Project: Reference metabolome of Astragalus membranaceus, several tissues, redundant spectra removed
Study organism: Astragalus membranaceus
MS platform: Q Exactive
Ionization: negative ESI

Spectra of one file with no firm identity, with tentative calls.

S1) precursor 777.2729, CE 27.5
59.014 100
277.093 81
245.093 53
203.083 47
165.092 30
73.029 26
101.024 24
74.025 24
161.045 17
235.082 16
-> Small ions: 101.024 C4H5O3-, 74.025 C2H4NO2-, 73.029 C3H5O2-, 59.014 C2H3O2-.

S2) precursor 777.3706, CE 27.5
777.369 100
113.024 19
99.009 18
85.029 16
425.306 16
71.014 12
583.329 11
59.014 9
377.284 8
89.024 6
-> Likely formula C40H58O15 ([M-H]-, ion C40H57O15-).
Peaks:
- 59.014 = C2H3O2-
- 71.014 = C3H3O2-
- 85.029 = C4H5O2-
- 89.024 = C3H5O3-
- 99.009 = C4H3O3-
- 113.024 = C5H5O3-
- 425.306 = C28H41O3-
- 583.329 = C34H47O8-
- 777.369 = C40H57O15- (precursor)

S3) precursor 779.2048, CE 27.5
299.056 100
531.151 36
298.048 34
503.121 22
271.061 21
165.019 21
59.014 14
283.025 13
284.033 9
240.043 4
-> Likely formula C35H40O20 ([M-H]-, ion C35H39O20-).
Peaks:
- 59.014 = C2H3O2-
- 165.019 = C8H5O4-
- 271.061 = C15H11O5-
- 298.048 = C16H10O6-•
- 299.056 = C16H11O6-
- 503.121 = C24H23O12-
- 531.151 = C26H27O12-

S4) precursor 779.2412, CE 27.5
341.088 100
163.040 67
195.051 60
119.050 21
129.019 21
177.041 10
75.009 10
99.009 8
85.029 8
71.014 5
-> Small ions: 99.009 C4H3O3-, 85.029 C4H5O2-, 75.009 C2H3O3-.

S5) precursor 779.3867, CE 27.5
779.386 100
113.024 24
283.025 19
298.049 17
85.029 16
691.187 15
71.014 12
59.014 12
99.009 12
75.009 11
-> Likely formula C40H60O15 ([M-H]-, ion C40H59O15-).
Peaks:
- 59.014 = C2H3O2-
- 71.014 = C3H3O2-
- 75.009 = C2H3O3-
- 85.029 = C4H5O2-
- 99.009 = C4H3O3-
- 113.024 = C5H5O3-
- 298.049 = C16H10O6-•
- 779.386 = C40H59O15- (precursor)
Possible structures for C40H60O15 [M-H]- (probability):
- C=C(C(=O)CC(C)C1=C(O)C(=O)C2C3CCC4CC(OC5OC(C(=O)O)C(O)C(O)C5OC5OC(CO)C(O)C(O)C5O)CCC4(C)C3CCC12C)C(C)C: 0.05
- CC1(C)CCC2(C(=O)O)CCC3C(=CCC4C3(C)CCC3C(C)(C)C(OC5OC(C(=O)O)C(O)C(OC(OCC(=O)O)C(O)C(=O)O)C5O)CCC34C)C2C1: 0.05
- other: 0.90

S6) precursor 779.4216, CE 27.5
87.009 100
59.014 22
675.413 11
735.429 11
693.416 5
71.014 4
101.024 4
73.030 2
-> Tentative composition C41H63O14-.
Peaks:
- 59.014 = C2H3O2-
- 71.014 = C3H3O2-
- 87.009 = C3H3O3-
- 675.413 = C38H59O10-

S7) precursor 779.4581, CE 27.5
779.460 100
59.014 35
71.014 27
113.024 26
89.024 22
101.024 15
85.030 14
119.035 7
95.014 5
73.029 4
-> [M-H]- of C42H68O13; a weak lead is CC1(C)CCC2(C)C(O)CC3(C)C(=CCC4C5(C)CCC(OC6OC(C(=O)O)C(O)C(O)C6OC6OC(CO)C(O)C(O)C6O)C(C)(C)C5CCC43C)C2C1 or something close to it.
Peaks:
- 59.014 = C2H3O2-
- 71.014 = C3H3O2-
- 73.029 = C3H5O2-
- 85.030 = C4H5O2-
- 89.024 = C3H5O3-
- 95.014 = C5H3O2-
- 101.024 = C4H5O3-
- 113.024 = C5H5O3-
- 119.035 = C4H7O4-
- 779.460 = C42H67O13- (precursor)
Possible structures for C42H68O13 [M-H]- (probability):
- Azukisaponin I, CC1(C)CC(O)C2(C)CCC3(C)C(=CCC4C5(C)CCC(OC6OC(C(=O)O)C(O)C(O)C6OC6OC(CO)C(O)C(O)C6O)C(C)(C)C5CCC43C)C2C1: 0.14
- CC1(C)CCC2(C)C(O)CC3(C)C(=CCC4C5(C)CCC(OC6OC(C(=O)O)C(O)C(O)C6OC6OC(CO)C(O)C(O)C6O)C(C)(C)C5CCC43C)C2C1: 0.07
- other: 0.79

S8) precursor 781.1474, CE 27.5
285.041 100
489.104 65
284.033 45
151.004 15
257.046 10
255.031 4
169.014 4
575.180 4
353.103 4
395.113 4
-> Tentative composition C33H33O22-.
Peaks:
- 169.014 = C7H5O5-
- 257.046 = C14H9O5-
- 284.033 = C15H8O6-•
- 285.041 = C15H9O6-
- 489.104 = C23H21O12-

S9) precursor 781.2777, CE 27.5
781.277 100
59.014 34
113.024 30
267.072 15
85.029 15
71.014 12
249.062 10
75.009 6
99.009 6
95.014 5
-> Tentative composition C33H49O21-.
Peaks:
- 59.014 = C2H3O2-
- 71.014 = C3H3O2-
- 75.009 = C2H3O3-
- 85.029 = C4H5O2-
- 95.014 = C5H3O2-
- 99.009 = C4H3O3-
- 113.024 = C5H5O3-
- 249.062 = C9H13O8-
- 267.072 = C9H15O9-
- 781.277 = C33H49O21- (precursor)

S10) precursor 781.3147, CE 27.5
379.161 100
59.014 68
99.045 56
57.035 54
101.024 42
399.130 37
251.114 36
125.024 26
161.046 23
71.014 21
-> Tentative composition C34H53O20-.
Peaks:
- 57.035 = C3H5O-
- 59.014 = C2H3O2-
- 71.014 = C3H3O2-
- 99.045 = C5H7O2-
- 101.024 = C4H5O3-
- 125.024 = C6H5O3-
- 161.046 = C6H9O5-
- 251.114 = C10H19O7-
- 379.161 = C16H27O10-
- 399.130 = C18H23O10-

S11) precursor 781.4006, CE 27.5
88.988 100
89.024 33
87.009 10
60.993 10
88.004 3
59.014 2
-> Tentative composition C40H61O15-.
Peaks:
- 60.993 = CHO3-
- 87.009 = C3H3O3-
- 88.988 = C2HO4-
- 89.024 = C3H5O3-

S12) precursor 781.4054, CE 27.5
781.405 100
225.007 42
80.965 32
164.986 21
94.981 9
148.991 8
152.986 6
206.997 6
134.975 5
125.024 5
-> Likely formula C37H66O15S ([M-H]-, ion C37H65O15S-).
Peaks:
- 80.965 = HO3S-
- 94.981 = CH3O3S-
- 125.024 = C6H5O3-
- 134.975 = C3H3O4S-
- 148.991 = C4H5O4S-
- 152.986 = C3H5O5S-
- 164.986 = C4H5O5S-
- 206.997 = C6H7O6S-
- 225.007 = C6H9O7S-
- 781.405 = C37H65O15S- (precursor)

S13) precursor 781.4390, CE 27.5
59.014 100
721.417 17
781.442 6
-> Tentative composition C41H65O14-.
Peaks:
- 59.014 = C2H3O2-
- 721.417 = C39H61O12-
- 781.442 = C41H65O14- (precursor)

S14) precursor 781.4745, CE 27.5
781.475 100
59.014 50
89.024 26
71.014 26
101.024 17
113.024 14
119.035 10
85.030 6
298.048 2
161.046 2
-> Small ions: 113.024 C5H5O3-, 101.024 C4H5O3-, 89.024 C3H5O3-, 85.030 C4H5O2-, 71.014 C3H3O2-, 59.014 C2H3O2-.

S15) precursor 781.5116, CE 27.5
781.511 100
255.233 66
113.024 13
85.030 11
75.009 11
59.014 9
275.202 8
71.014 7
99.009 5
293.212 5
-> Small ions: 113.024 C5H5O3-, 99.009 C4H3O3-, 85.030 C4H5O2-, 75.009 C2H3O3-, 71.014 C3H3O2-, 59.014 C2H3O2-.

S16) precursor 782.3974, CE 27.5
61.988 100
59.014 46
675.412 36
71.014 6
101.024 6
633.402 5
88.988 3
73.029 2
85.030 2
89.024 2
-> Small ions: 101.024 C4H5O3-, 71.014 C3H3O2-, 59.014 C2H3O2-.

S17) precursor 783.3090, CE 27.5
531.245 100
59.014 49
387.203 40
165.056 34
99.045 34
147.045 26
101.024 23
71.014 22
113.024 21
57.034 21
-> Tentative composition C37H51O18-.
Peaks:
- 57.034 = C3H5O-
- 59.014 = C2H3O2-
- 71.014 = C3H3O2-
- 99.045 = C5H7O2-
- 101.024 = C4H5O3-
- 113.024 = C5H5O3-
- 147.045 = C9H7O2-
- 165.056 = C9H9O3-
- 387.203 = C19H31O8-
- 531.245 = C25H39O12-

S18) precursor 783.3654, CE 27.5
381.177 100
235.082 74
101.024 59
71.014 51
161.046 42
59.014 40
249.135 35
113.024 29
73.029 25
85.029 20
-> Tentative composition C35H59O19-.
Peaks:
- 59.014 = C2H3O2-
- 71.014 = C3H3O2-
- 73.029 = C3H5O2-
- 85.029 = C4H5O2-
- 101.024 = C4H5O3-
- 113.024 = C5H5O3-
- 161.046 = C6H9O5-
- 235.082 = C9H15O7-
- 249.135 = C11H21O6-
- 381.177 = C16H29O10-

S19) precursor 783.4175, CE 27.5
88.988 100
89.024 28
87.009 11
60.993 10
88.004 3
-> Small ions: 89.024 C3H5O3-, 87.009 C3H3O3-.

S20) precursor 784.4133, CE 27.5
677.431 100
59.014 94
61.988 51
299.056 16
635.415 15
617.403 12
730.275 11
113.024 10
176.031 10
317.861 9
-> Small ions: 59.014 C2H3O2-.

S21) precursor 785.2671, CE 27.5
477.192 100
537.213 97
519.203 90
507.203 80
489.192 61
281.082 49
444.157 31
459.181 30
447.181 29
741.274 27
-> No confident match or formula.

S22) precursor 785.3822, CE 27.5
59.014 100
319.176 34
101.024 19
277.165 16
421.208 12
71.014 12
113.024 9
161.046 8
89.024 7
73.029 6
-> Small ions: 161.046 C6H9O5-, 113.024 C5H5O3-, 101.024 C4H5O3-, 89.024 C3H5O3-, 73.029 C3H5O2-, 71.014 C3H3O2-, 59.014 C2H3O2-.

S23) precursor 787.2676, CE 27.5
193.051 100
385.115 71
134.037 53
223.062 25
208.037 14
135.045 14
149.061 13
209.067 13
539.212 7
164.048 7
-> Tentative composition C35H47O20-.
Peaks:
- 134.037 = C8H6O2-•
- 135.045 = C8H7O2-
- 149.061 = C9H9O2-
- 193.051 = C10H9O4-
- 208.037 = C10H8O5-•
- 209.067 = C7H13O7-
- 223.062 = C11H11O5-
- 385.115 = C17H21O10-

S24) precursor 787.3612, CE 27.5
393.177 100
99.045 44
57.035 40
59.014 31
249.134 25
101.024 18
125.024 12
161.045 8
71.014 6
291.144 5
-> The ion at 393.177 would be the monomer if this is a proton-bound dimer. Small ions: 125.024 C6H5O3-, 101.024 C4H5O3-, 99.045 C5H7O2-, 71.014 C3H3O2-, 59.014 C2H3O2-, 57.035 C3H5O-.

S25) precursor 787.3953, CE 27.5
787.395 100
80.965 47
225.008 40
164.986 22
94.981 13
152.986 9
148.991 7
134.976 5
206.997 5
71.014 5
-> Tentative composition C39H63O14S-.
Peaks:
- 71.014 = C3H3O2-
- 80.965 = HO3S-
- 94.981 = CH3O3S-
- 134.976 = C3H3O4S-
- 148.991 = C4H5O4S-
- 152.986 = C3H5O5S-
- 164.986 = C4H5O5S-
- 206.997 = C6H7O6S-
- 225.008 = C6H9O7S-
- 787.395 = C39H63O14S- (precursor)

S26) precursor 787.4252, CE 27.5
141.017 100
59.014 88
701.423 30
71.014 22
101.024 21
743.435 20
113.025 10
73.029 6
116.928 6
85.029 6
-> Losses from the precursor: CO2 to 743.435. Small ions: 113.025 C5H5O3-, 101.024 C4H5O3-, 85.029 C4H5O2-, 73.029 C3H5O2-, 71.014 C3H3O2-, 59.014 C2H3O2-.

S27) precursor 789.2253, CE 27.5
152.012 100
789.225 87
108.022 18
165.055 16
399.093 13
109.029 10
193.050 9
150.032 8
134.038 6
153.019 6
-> [M-H]- of C37H42O19; a weak lead is COc1cc(C(O)C(CO)Oc2ccc(C=CC(=O)OCC3(O)COC(OC4C(Oc5ccc(O)c(C(=O)O)c5)OCC(O)C4O)C3O)cc2OC)ccc1O or something close to it. Likely class: Lignan glycosides.
Peaks:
- 108.022 = C6H4O2-•
- 109.029 = C6H5O2-
- 152.012 = C7H4O4-•
- 153.019 = C7H5O4-
- 165.055 = C9H9O3-
- 193.050 = C10H9O4-
- 399.093 = C17H19O11-
- 789.225 = C37H41O19- (precursor)
Possible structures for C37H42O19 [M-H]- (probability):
- COc1cc(C(O)C(CO)Oc2ccc(C=CC(=O)OCC3(O)COC(OC4C(Oc5ccc(O)c(C(=O)O)c5)OCC(O)C4O)C3O)cc2OC)ccc1O: 0.29
- COc1cc(C(O)C(CO)Oc2ccc(C=CC(=O)OCC3(O)COC(OC4C(Oc5ccc(C(=O)O)c(O)c5)OCC(O)C4O)C3O)cc2OC)ccc1O: 0.04
- other: 0.67

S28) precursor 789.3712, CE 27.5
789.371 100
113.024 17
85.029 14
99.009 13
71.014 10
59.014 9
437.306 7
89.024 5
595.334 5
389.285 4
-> Tentative composition C41H57O15-.
Peaks:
- 59.014 = C2H3O2-
- 71.014 = C3H3O2-
- 85.029 = C4H5O2-
- 89.024 = C3H5O3-
- 99.009 = C4H3O3-
- 113.024 = C5H5O3-
- 389.285 = C28H37O-
- 437.306 = C29H41O3-
- 789.371 = C41H57O15- (precursor)

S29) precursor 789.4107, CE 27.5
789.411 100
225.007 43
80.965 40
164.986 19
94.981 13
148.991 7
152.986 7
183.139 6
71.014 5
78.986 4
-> Small ions: 71.014 C3H3O2-.

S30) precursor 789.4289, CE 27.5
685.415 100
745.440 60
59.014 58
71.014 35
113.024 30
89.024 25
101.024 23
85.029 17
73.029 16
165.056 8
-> Tentative composition C39H65O16-.
Peaks:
- 59.014 = C2H3O2-
- 71.014 = C3H3O2-
- 73.029 = C3H5O2-
- 85.029 = C4H5O2-
- 89.024 = C3H5O3-
- 101.024 = C4H5O3-
- 113.024 = C5H5O3-
- 165.056 = C9H9O3-
- 745.440 = C38H65O14-

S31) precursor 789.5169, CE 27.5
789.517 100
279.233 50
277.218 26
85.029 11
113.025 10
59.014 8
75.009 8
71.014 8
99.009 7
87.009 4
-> Tentative composition C45H73O11-.
Peaks:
- 59.014 = C2H3O2-
- 71.014 = C3H3O2-
- 75.009 = C2H3O3-
- 85.029 = C4H5O2-
- 87.009 = C3H3O3-
- 99.009 = C4H3O3-
- 113.025 = C5H5O3-
- 277.218 = C18H29O2-
- 279.233 = C18H31O2-
- 789.517 = C45H73O11- (precursor)

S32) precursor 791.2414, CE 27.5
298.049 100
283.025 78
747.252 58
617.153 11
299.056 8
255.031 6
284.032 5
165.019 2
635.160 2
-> Tentative composition C37H43O19-.
Peaks:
- 298.049 = C16H10O6-•
- 299.056 = C16H11O6-
- 617.153 = C29H29O15-
- 747.252 = C36H43O17-

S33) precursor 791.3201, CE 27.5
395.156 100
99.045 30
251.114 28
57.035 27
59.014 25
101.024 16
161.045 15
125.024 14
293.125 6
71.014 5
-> The ion at 395.156 would be the monomer if this is a proton-bound dimer. Small ions: 125.024 C6H5O3-, 101.024 C4H5O3-, 99.045 C5H7O2-, 71.014 C3H3O2-, 59.014 C2H3O2-, 57.035 C3H5O-.

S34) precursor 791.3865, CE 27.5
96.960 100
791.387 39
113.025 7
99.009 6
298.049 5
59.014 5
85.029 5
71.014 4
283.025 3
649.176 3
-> Small ions: 113.025 C5H5O3-, 99.009 C4H3O3-.
